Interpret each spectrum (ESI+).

dict(id="F1", precursor=561.3787, collision_energy=27.5, mzs=np.array([55.0550, 57.0342, 67.0549, 69.0706, 79.0548, 81.0340, 81.0704, 83.0497, 83.0860, 91.0546, 93.0703, 95.0859, 97.1016, 105.0701, 107.0495, 107.0859, 109.0650, 109.1015, 117.0700, 119.0855, 121.1012, 123.1169, 125.0962, 129.0698, 131.0853, 133.1012, 135.1170, 143.0854, 145.1008, 157.1009, 159.1168, 163.1118, 227.1273, 335.2595, 543.3666, 561.3806]), intensities=np.array([54, 8, 92, 26, 71, 12, 100, 19, 29, 49, 58, 51, 24, 49, 8, 38, 17, 22, 16, 35, 20, 12, 16, 17, 28, 19, 18, 18, 26, 15, 22, 14, 20, 13, 78, 22]), annotation=["C4H7+", "C3H5O+", "C5H7+", "C5H9+", "C6H7+", "C5H5O+", "C6H9+", "C5H7O+", "C6H11+", "C7H7+", "C7H9+", "C7H11+", "C7H13+", "C8H9+", "C7H7O+", "C8H11+", "C7H9O+", "C8H13+", "C9H9+", "C9H11+", "C9H13+", "C9H15+", "C8H13O+", "C10H9+", "C10H11+", "C10H13+", "C10H15+", "C11H11+", "C11H13+", "C12H13+", "C12H15+", "C11H15O+", "C12H19O4+", "C21H35O3+", "C33H51O6+", "C33H53O7+ (precursor)"])
Annotation: C33H53O7+; most likely C33H52O7 as [M+H]+. No structure assigned.

dict(id="F2", precursor=574.3259, collision_energy=27.5, mzs=np.array([55.0551, 57.0345, 57.0707, 67.0551, 68.0442, 69.0705, 71.0500, 71.0862, 79.0546, 81.0342, 81.0705, 83.0862, 85.1018, 86.0975, 92.0863, 93.0706, 95.0860, 97.1016, 98.0243, 99.0443, 105.0705, 107.0314, 109.0287, 109.1016, 119.0854, 123.1171, 178.9036, 184.0740, 239.2360, 313.2735, 331.2838, 539.2861]), intensities=np.array([8, 3, 66, 31, 3, 14, 3, 54, 5, 4, 30, 22, 27, 3, 9, 6, 40, 5, 3, 4, 4, 4, 4, 23, 4, 6, 3, 7, 25, 100, 23, 4]), annotation=["C4H7+", "", "C4H9+", "C5H7+", "", "C5H9+", "", "C5H11+", "C6H7+", "", "C6H9+", "C6H11+", "C6H13+", "", "", "C7H9+", "C7H11+", "C7H13+", "", "C5H7O2+", "", "", "C6H5O2+", "C8H13+", "", "C9H15+", "", "", "", "C19H37O3+", "C19H39O4+", ""])
Annotation: Tentatively the lipid SQMG 16:0 (C25H48O11S, [M+NH4]+).

dict(id="F3", precursor=558.4361, collision_energy=27.5, mzs=np.array([55.0551, 57.0344, 57.0707, 67.0550, 69.0707, 71.0862, 79.0547, 81.0340, 81.0704, 83.0497, 83.0860, 85.0289, 85.1017, 91.0546, 93.0703, 95.0495, 95.0858, 97.1013, 105.0702, 109.1016, 111.0808, 119.0854, 121.1013, 129.0701, 131.0856, 133.1009, 147.1169, 157.1009, 175.1120, 193.1218, 211.1329, 267.1583, 285.1691, 313.2732, 523.3225, 523.3979]), intensities=np.array([19, 19, 43, 19, 12, 23, 16, 58, 31, 17, 29, 16, 17, 19, 15, 23, 19, 5, 21, 11, 6, 6, 10, 6, 5, 11, 6, 6, 6, 37, 32, 5, 35, 52, 5, 100]), annotation=["C4H7+", "C3H5O+", "C4H9+", "C5H7+", "C5H9+", "C5H11+", "C6H7+", "C5H5O+", "C6H9+", "C5H7O+", "C6H11+", "C4H5O2+", "C6H13+", "C7H7+", "C7H9+", "C6H7O+", "C7H11+", "C7H13+", "C8H9+", "C8H13+", "C7H11O+", "C9H11+", "C9H13+", "C10H9+", "C10H11+", "C10H13+", "C11H15+", "C12H13+", "C12H15O+", "C12H17O2+", "C12H19O3+", "", "C15H25O5+", "C19H37O3+", "", "C31H55O6+"])
Annotation: Best ion formula, uncertain: C31H60NO7+.

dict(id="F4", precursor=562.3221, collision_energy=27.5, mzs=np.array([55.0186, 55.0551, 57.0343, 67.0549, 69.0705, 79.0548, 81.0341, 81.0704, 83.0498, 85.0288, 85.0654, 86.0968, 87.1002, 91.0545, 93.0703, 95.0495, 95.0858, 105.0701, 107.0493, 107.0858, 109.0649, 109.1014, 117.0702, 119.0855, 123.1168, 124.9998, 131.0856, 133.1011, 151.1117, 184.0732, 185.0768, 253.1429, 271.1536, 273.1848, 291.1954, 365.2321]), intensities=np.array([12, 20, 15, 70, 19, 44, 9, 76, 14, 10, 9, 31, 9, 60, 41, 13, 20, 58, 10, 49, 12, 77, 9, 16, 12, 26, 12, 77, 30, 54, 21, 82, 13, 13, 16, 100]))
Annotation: Tentative formulas, best first: C27H48NO11+ (80% of fragment height). Assuming C27H48NO11+: fragment formulas: 365.2321 C21H33O5+, 291.1954 C18H27O3+, 273.1848 C18H25O2+, 271.1536 C14H23O5+, 253.1429 C14H21O4+, 151.1117 C10H15O+, 133.1011 C10H13+, 131.0856 C10H11+, 123.1168 C9H15+, 119.0855 C9H11+, 117.0702 C9H9+, 109.1014 C8H13+, 109.0649 C7H9O+, 107.0858 C8H11+, 107.0493 C7H7O+, 105.0701 C8H9+, 95.0858 C7H11+, 95.0495 C6H7O+, 93.0703 C7H9+, 91.0545 C7H7+, 85.0654 C5H9O+, 85.0288 C4H5O2+, 83.0498 C5H7O+, 81.0704 C6H9+, 81.0341 C5H5O+, 79.0548 C6H7+, 69.0705 C5H9+, 67.0549 C5H7+, 57.0343 C3H5O+, 55.0551 C4H7+, 55.0186 C3H3O+.

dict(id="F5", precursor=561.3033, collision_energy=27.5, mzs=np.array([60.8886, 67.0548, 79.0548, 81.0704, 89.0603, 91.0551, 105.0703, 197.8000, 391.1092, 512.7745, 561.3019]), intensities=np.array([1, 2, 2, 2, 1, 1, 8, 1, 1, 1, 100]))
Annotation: Tentative formulas, best first: C29H46NaO9+ (50% of fragment height). Small ions: 105.0703 C8H9+, 89.0603 C4H9O2+, 81.0704 C6H9+, 79.0548 C6H7+.

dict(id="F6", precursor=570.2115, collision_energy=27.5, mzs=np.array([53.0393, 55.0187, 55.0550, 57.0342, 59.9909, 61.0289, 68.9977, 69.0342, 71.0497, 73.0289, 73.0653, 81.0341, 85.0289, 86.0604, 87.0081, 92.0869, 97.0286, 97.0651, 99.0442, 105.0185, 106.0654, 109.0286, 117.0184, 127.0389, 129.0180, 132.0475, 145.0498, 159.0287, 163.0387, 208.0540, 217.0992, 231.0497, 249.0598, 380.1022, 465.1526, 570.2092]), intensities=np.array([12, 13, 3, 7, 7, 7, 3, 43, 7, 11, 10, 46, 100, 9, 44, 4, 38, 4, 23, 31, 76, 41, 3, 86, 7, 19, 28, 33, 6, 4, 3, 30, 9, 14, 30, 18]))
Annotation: Tentative formulas, best first: C25H36N3O10S+ (88% of fragment height). Small ions: 159.0287 C6H7O5+, 145.0498 C6H9O4+, 127.0389 C6H7O3+, 109.0286 C6H5O2+, 106.0654 C7H8N+, 105.0185 C3H5O4+, 99.0442 C5H7O2+, 97.0286 C5H5O2+, 87.0081 C3H3O3+, 86.0604 C4H8NO+, 85.0289 C4H5O2+, 81.0341 C5H5O+, 73.0653 C4H9O+, 73.0289 C3H5O2+, 71.0497 C4H7O+, 61.0289 C2H5O2+.

dict(id="F7", precursor=559.3991, collision_energy=27.5, mzs=np.array([53.0393, 55.0551, 57.0343, 67.0550, 69.0707, 79.0548, 81.0339, 81.0704, 83.0497, 83.0860, 91.0547, 93.0703, 95.0496, 95.0859, 105.0702, 107.0493, 107.0859, 109.1013, 117.0701, 119.0858, 121.1011, 129.0699, 131.0854, 133.1011, 135.1169, 143.0852, 145.1008, 147.1171, 161.1321, 171.1170, 173.1324, 189.1270, 207.1383, 281.1756, 335.2577, 541.3889]), intensities=np.array([5, 33, 16, 84, 19, 100, 10, 83, 13, 9, 66, 85, 26, 59, 51, 5, 30, 15, 8, 31, 14, 13, 11, 15, 5, 4, 13, 25, 11, 13, 4, 4, 12, 27, 53, 67]), annotation=["C4H5+", "C4H7+", "C3H5O+", "C5H7+", "C5H9+", "C6H7+", "C5H5O+", "C6H9+", "C5H7O+", "C6H11+", "C7H7+", "C7H9+", "C6H7O+", "C7H11+", "C8H9+", "C7H7O+", "C8H11+", "C8H13+", "C9H9+", "C9H11+", "C9H13+", "C10H9+", "C10H11+", "C10H13+", "C10H15+", "C11H11+", "C11H13+", "C11H15+", "C12H17+", "C13H15+", "", "C13H17O+", "C13H19O2+", "C16H25O4+", "C21H35O3+", "C34H53O5+"])
Annotation: Best ion formula, uncertain: C34H55O6+.

dict(id="F8", precursor=561.3785, collision_energy=27.5, mzs=np.array([55.0551, 57.0344, 67.0550, 69.0706, 79.0548, 81.0339, 81.0704, 83.0496, 83.0861, 91.0546, 93.0704, 95.0497, 95.0859, 97.1015, 105.0703, 107.0858, 109.1014, 117.0700, 119.0857, 121.1011, 125.0967, 129.0699, 131.0854, 133.1011, 135.1169, 143.0853, 145.1011, 147.1165, 159.1168, 163.1117, 173.1323, 227.1276, 299.2371, 335.2568, 543.3669, 561.3809]), intensities=np.array([71, 22, 100, 25, 74, 18, 91, 23, 38, 60, 71, 27, 52, 33, 46, 46, 27, 35, 41, 23, 24, 16, 41, 24, 22, 17, 42, 20, 19, 15, 15, 18, 14, 16, 97, 28]), annotation=["C4H7+", "C3H5O+", "C5H7+", "C5H9+", "C6H7+", "C5H5O+", "C6H9+", "C5H7O+", "C6H11+", "C7H7+", "C7H9+", "C6H7O+", "C7H11+", "C7H13+", "C8H9+", "C8H11+", "C8H13+", "C9H9+", "C9H11+", "C9H13+", "C8H13O+", "C10H9+", "C10H11+", "C10H13+", "C10H15+", "C11H11+", "C11H13+", "C11H15+", "C12H15+", "C11H15O+", "C13H17+", "C12H19O4+", "C21H31O+", "", "C33H51O6+", "C33H53O7+ (precursor)"])
Annotation: C33H53O7+; most likely C33H52O7 as [M+H]+. No structure assigned.

dict(id="F9", precursor=558.4362, collision_energy=27.5, mzs=np.array([55.0551, 57.0343, 57.0707, 67.0550, 69.0706, 71.0862, 79.0548, 81.0340, 81.0704, 83.0496, 83.0860, 85.0290, 85.1017, 91.0547, 93.0704, 95.0494, 95.0859, 97.1015, 105.0701, 109.1013, 111.0808, 119.0856, 121.1013, 129.0699, 131.0853, 133.1011, 147.1168, 157.1011, 175.1117, 193.1220, 211.1325, 267.1577, 285.1691, 313.2730, 505.3885, 523.3989]), intensities=np.array([35, 35, 68, 57, 23, 48, 43, 78, 59, 27, 31, 40, 19, 47, 27, 35, 48, 10, 37, 16, 11, 30, 11, 18, 15, 20, 19, 19, 12, 47, 56, 17, 65, 100, 16, 84]), annotation=["C4H7+", "C3H5O+", "C4H9+", "C5H7+", "C5H9+", "C5H11+", "C6H7+", "C5H5O+", "C6H9+", "C5H7O+", "C6H11+", "C4H5O2+", "C6H13+", "C7H7+", "C7H9+", "C6H7O+", "C7H11+", "C7H13+", "C8H9+", "C8H13+", "C7H11O+", "C9H11+", "C9H13+", "C10H9+", "C10H11+", "C10H13+", "C11H15+", "C12H13+", "C12H15O+", "C12H17O2+", "C12H19O3+", "", "C15H25O5+", "C19H37O3+", "C31H53O5+", "C31H55O6+"])
Annotation: Best ion formula, uncertain: C31H60NO7+.

dict(id="F10", precursor=562.3221, collision_energy=27.5, mzs=np.array([55.0186, 55.0551, 57.0343, 67.0549, 69.0342, 69.0706, 79.0548, 81.0341, 81.0705, 83.0498, 83.0861, 85.0291, 91.0545, 93.0702, 95.0497, 95.0860, 97.0289, 97.1014, 105.0704, 107.0493, 107.0856, 109.1016, 117.0702, 119.0855, 121.0650, 123.0805, 125.0962, 131.0855, 133.1012, 145.1013, 147.0806, 223.1327, 249.1490, 273.1843, 291.1951, 365.2315]), intensities=np.array([7, 22, 7, 21, 10, 23, 19, 11, 15, 3, 9, 5, 18, 17, 8, 7, 8, 13, 14, 8, 10, 5, 7, 11, 6, 3, 10, 8, 4, 7, 6, 15, 3, 12, 100, 61]), annotation=["C3H3O+", "C4H7+", "C3H5O+", "C5H7+", "C4H5O+", "C5H9+", "C6H7+", "C5H5O+", "C6H9+", "", "C6H11+", "C4H5O2+", "C7H7+", "C7H9+", "C6H7O+", "C7H11+", "C5H5O2+", "C7H13+", "C8H9+", "C7H7O+", "C8H11+", "C8H13+", "C9H9+", "C9H11+", "C8H9O+", "", "C8H13O+", "C10H11+", "C10H13+", "C11H13+", "C10H11O+", "C13H19O3+", "", "C18H25O2+", "C18H27O3+", "C21H33O5+"])
Annotation: C27H48NO11+; most likely C27H44O11 as [M+NH4]+. No structure assigned.

dict(id="F11", precursor=559.3997, collision_energy=27.5, mzs=np.array([53.0395, 55.0551, 57.0342, 65.0395, 67.0550, 69.0706, 79.0548, 81.0705, 83.0496, 83.0861, 91.0547, 93.0704, 95.0496, 95.0860, 105.0703, 107.0859, 109.0648, 109.1014, 117.0700, 119.0854, 121.1011, 128.0620, 129.0695, 131.0852, 133.1011, 143.0856, 145.1014, 147.1167, 161.1326, 171.1167, 207.1380, 261.2200, 281.1741, 335.2578, 461.3295, 541.3878]), intensities=np.array([5, 34, 16, 4, 97, 22, 100, 67, 13, 6, 57, 75, 20, 45, 45, 25, 5, 17, 11, 24, 16, 4, 6, 7, 13, 5, 7, 23, 3, 12, 11, 3, 16, 41, 5, 59]), annotation=["C4H5+", "C4H7+", "C3H5O+", "", "C5H7+", "C5H9+", "C6H7+", "C6H9+", "C5H7O+", "C6H11+", "C7H7+", "C7H9+", "C6H7O+", "C7H11+", "C8H9+", "C8H11+", "C7H9O+", "C8H13+", "C9H9+", "C9H11+", "C9H13+", "", "C10H9+", "C10H11+", "C10H13+", "C11H11+", "C11H13+", "C11H15+", "", "C13H15+", "C13H19O2+", "", "C16H25O4+", "C21H35O3+", "", "C34H53O5+"])
Annotation: Best ion formula, uncertain: C34H55O6+.

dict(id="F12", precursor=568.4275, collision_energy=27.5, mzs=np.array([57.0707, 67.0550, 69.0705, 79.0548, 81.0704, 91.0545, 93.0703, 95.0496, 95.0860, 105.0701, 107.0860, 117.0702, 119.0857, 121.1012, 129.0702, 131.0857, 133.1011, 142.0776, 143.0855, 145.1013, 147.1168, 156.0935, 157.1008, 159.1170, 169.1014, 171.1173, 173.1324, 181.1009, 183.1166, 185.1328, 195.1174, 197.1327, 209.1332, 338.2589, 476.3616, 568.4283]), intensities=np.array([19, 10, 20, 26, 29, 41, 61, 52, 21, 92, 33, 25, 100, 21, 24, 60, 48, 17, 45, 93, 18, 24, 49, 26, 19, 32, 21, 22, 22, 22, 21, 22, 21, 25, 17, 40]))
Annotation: Tentative formulas, best first: C36H59NO2P+ (96% of fragment height). Small ions: 173.1324 C13H17+, 171.1173 C13H15+, 169.1014 C13H13+, 159.1170 C12H15+, 157.1008 C12H13+, 147.1168 C11H15+, 145.1013 C11H13+, 143.0855 C11H11+, 133.1011 C10H13+, 131.0857 C10H11+, 129.0702 C10H9+, 121.1012 C9H13+, 119.0857 C9H11+, 117.0702 C9H9+, 107.0860 C8H11+, 105.0701 C8H9+, 95.0860 C7H11+, 95.0496 C6H7O+, 93.0703 C7H9+, 91.0545 C7H7+, 81.0704 C6H9+, 79.0548 C6H7+. Possible markers: 91.0545 (benzyl or tropylium).

dict(id="F13", precursor=561.3785, collision_energy=27.5, mzs=np.array([55.0187, 55.0551, 57.0342, 67.0550, 69.0705, 79.0548, 81.0342, 81.0704, 83.0497, 83.0861, 91.0546, 93.0703, 95.0496, 95.0860, 97.1015, 105.0702, 107.0859, 109.1014, 117.0701, 119.0857, 121.1015, 125.0962, 129.0700, 131.0852, 133.1011, 135.1170, 143.0853, 145.1010, 147.1168, 159.1168, 227.1279, 283.1546, 451.3186, 525.3551, 543.3678, 561.3828]), intensities=np.array([9, 51, 15, 87, 21, 61, 17, 65, 16, 24, 57, 61, 23, 46, 35, 39, 42, 27, 29, 34, 27, 22, 15, 39, 21, 22, 14, 39, 21, 17, 21, 8, 14, 19, 100, 35]), annotation=["C3H3O+", "C4H7+", "C3H5O+", "C5H7+", "C5H9+", "C6H7+", "C5H5O+", "C6H9+", "C5H7O+", "C6H11+", "C7H7+", "C7H9+", "C6H7O+", "C7H11+", "C7H13+", "C8H9+", "C8H11+", "C8H13+", "C9H9+", "C9H11+", "C9H13+", "C8H13O+", "C10H9+", "C10H11+", "C10H13+", "C10H15+", "C11H11+", "C11H13+", "C11H15+", "C12H15+", "C12H19O4+", "C15H23O5+", "", "", "C33H51O6+", "C33H53O7+ (precursor)"])
Annotation: C33H53O7+; most likely C33H52O7 as [M+H]+. No structure assigned.

dict(id="F14", precursor=574.3948, collision_energy=27.5, mzs=np.array([55.0187, 55.0551, 57.0343, 57.0707, 59.0500, 67.0549, 69.0706, 79.0548, 81.0704, 83.0497, 83.0860, 85.0653, 87.0446, 91.0546, 93.0702, 95.0497, 95.0859, 97.0652, 105.0702, 107.0858, 109.1014, 111.0808, 119.0858, 121.1015, 129.0549, 133.1015, 137.0963, 165.1270, 173.1171, 229.1432, 239.1641, 383.2415, 423.2736]), intensities=np.array([5, 14, 12, 5, 2, 100, 11, 14, 37, 3, 11, 2, 5, 18, 19, 5, 12, 3, 6, 8, 65, 8, 7, 3, 9, 2, 2, 2, 14, 23, 2, 15, 50]), annotation=["C3H3O+", "C4H7+", "C3H5O+", "C4H9+", "", "C5H7+", "C5H9+", "C6H7+", "C6H9+", "", "C6H11+", "", "C4H7O2+", "C7H7+", "C7H9+", "C6H7O+", "C7H11+", "", "C8H9+", "C8H11+", "C8H13+", "C7H11O+", "C9H11+", "", "C6H9O3+", "", "", "", "C9H17O3+", "C12H21O4+", "", "", ""])
Annotation: Best ion formula, uncertain: C30H56NO9+.

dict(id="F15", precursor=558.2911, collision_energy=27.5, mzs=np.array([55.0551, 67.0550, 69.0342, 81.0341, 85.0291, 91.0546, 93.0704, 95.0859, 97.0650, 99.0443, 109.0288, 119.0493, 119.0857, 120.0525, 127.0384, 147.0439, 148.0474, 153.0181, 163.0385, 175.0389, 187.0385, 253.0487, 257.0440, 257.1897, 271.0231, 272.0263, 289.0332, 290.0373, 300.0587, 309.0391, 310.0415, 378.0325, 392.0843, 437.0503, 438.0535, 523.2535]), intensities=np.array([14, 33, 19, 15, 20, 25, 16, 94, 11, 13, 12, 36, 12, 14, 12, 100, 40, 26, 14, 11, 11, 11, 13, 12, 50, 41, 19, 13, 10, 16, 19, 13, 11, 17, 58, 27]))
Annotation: Precursor loses H2O + NH3 to 523.2535. Small ions: 119.0857 C9H11+, 109.0288 C6H5O2+, 99.0443 C5H7O2+, 97.0650 C6H9O+, 95.0859 C7H11+, 93.0704 C7H9+, 91.0546 C7H7+, 81.0341 C5H5O+. Possible markers: 91.0546 (benzyl or tropylium).

dict(id="F16", precursor=574.3947, collision_energy=27.5, mzs=np.array([55.0187, 55.0551, 57.0344, 57.0706, 59.0499, 67.0550, 69.0341, 69.0706, 71.0497, 79.0547, 81.0705, 83.0497, 83.0861, 85.0654, 87.0445, 91.0547, 93.0703, 95.0493, 95.0858, 105.0701, 107.0858, 109.1015, 111.0809, 119.0856, 129.0545, 137.0956, 155.1064, 165.1278, 173.1171, 229.1432, 239.1643, 383.2419, 423.2719]), intensities=np.array([3, 19, 18, 3, 3, 100, 2, 13, 4, 13, 32, 3, 12, 2, 8, 19, 13, 2, 11, 7, 7, 71, 2, 9, 12, 3, 3, 2, 20, 34, 6, 25, 10]), annotation=["", "C4H7+", "C3H5O+", "", "", "C5H7+", "", "C5H9+", "", "C6H7+", "C6H9+", "", "C6H11+", "", "C4H7O2+", "C7H7+", "C7H9+", "", "C7H11+", "C8H9+", "C8H11+", "C8H13+", "", "C9H11+", "C6H9O3+", "", "", "", "C9H17O3+", "C12H21O4+", "C14H23O3+", "C21H35O6+", ""])
Annotation: Best ion formula, uncertain: C30H56NO9+.

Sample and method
Species named by the depositors: Alsophila spinulosa
MS platform: Q Exactive
Study: Reference metabolome of Alsophila spinulosa, several tissues, redundant spectra removed
